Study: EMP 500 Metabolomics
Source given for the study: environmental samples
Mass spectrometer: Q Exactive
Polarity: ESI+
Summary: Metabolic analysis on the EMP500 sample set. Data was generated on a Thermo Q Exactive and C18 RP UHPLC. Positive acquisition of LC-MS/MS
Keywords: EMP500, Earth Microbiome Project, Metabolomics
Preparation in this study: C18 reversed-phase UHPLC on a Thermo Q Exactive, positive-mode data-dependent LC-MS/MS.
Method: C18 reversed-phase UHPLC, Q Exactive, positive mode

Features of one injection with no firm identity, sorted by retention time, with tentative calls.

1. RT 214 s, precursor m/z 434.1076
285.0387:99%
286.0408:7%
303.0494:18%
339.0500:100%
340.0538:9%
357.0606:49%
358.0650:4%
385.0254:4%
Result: Likely Physodalic acid, CC(=O)OCc1c(O)c(C(=O)O)c(C)c2c1OC(=O)c1c(C)cc(O)c(C=O)c1O2 (C20H16O10, [M+NH4]+). Class: Depsides and depsidones.
Annotated peaks: 357.0606 C18H13O8+ (loss of C2H7NO2); 339.0500 C18H11O7+ (loss of C2H9NO3); 303.0494 C15H11O7+; 285.0387 C15H9O6+
Candidates for C20H16O10 [M+NH4]+, with the chance of each: Physodalic acid, CC(=O)OCc1c(O)c(C(=O)O)c(C)c2c1OC(=O)c1c(C)cc(O)c(C=O)c1O2: 76%; something else: 24%

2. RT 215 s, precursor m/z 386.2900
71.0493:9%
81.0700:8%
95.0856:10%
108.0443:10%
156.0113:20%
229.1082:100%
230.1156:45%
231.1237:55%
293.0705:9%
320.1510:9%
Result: Tentative composition C21H40NO5+. A better scan would help confirm this.
Annotated peaks: 231.1237 C11H19O5+; 229.1082 C11H17O5+; 108.0443 C6H6NO+; 95.0856 C7H11+; 81.0700 C6H9+; 71.0493 C4H7O+

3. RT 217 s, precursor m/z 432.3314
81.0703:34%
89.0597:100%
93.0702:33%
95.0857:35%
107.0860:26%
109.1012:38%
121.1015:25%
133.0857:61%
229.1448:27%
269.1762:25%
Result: Likely formula C23H42O6 ([M+NH4]+, ion C23H46NO6+).
Annotated peaks: 229.1448 C12H21O4+; 121.1015 C9H13+; 109.1012 C8H13+; 107.0860 C8H11+; 95.0857 C7H11+; 93.0702 C7H9+; 81.0703 C6H9+

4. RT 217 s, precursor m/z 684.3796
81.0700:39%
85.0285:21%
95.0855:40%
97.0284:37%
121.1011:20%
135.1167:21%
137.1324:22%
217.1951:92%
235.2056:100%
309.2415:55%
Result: Ranked ion formulas (unconfirmed): C31H58NO15+, score 0.12. Small ions: 137.1324 C10H17+, 135.1167 C10H15+, 121.1011 C9H13+, 95.0855 C7H11+, 85.0285 C4H5O2+, 81.0700 C6H9+.

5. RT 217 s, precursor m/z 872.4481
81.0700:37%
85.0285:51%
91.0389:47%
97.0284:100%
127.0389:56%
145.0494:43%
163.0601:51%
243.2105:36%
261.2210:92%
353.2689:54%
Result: Likely formula C39H66O20 ([M+NH4]+, ion C39H70NO20+).
Annotated peaks: 353.2689 C21H37O4+; 261.2210 C18H29O+; 243.2105 C18H27+; 163.0601 C6H11O5+; 145.0494 C6H9O4+; 127.0389 C6H7O3+; 97.0284 C5H5O2+; 91.0389 C3H7O3+; 85.0285 C4H5O2+; 81.0700 C6H9+

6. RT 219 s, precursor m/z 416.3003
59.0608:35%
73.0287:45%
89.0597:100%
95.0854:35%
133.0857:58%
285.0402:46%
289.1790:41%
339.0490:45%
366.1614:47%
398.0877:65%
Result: Tentative composition C22H42NO6+. A better scan would help confirm this.
Annotated peaks: 95.0854 C7H11+; 73.0287 C3H5O2+

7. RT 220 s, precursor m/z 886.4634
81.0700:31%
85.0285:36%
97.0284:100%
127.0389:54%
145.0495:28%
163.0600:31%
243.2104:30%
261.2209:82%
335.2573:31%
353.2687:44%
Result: Small ions: 85.0285 C4H5O2+, 81.0700 C6H9+.

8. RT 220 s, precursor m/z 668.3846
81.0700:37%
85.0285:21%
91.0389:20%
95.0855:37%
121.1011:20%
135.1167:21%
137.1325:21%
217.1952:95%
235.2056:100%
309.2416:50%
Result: Tentative composition C31H58NO14+.
Annotated peaks: 309.2416 C19H33O3+; 235.2056 C16H27O+; 217.1952 C16H25+; 137.1325 C10H17+; 135.1167 C10H15+; 121.1011 C9H13+; 95.0855 C7H11+; 91.0389 C3H7O3+; 85.0285 C4H5O2+; 81.0700 C6H9+
